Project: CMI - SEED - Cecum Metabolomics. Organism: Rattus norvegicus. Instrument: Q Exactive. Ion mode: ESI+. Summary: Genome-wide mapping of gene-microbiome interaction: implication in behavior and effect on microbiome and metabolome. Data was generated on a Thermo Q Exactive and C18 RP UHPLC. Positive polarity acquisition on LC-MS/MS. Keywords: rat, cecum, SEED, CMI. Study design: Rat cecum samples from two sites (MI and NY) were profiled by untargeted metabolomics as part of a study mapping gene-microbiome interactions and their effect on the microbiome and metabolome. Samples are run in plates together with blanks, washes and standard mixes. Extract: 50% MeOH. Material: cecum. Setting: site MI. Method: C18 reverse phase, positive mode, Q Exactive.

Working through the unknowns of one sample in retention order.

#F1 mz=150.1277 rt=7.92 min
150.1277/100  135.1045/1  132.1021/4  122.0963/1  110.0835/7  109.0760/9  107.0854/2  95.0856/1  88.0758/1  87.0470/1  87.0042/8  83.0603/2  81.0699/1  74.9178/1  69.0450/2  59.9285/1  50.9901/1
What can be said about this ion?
Ion formula probably C10H16N+.

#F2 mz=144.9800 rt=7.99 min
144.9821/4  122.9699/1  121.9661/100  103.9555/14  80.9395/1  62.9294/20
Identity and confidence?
Likely inorganic or metal-containing ion. This scan alone may not settle the call. Confidence 0.78.

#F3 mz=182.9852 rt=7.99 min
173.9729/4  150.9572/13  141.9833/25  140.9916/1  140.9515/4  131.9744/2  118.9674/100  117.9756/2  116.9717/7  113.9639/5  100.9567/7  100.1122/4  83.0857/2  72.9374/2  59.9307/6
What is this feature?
Likely inorganic or metal-containing ion. Confidence 0.80.
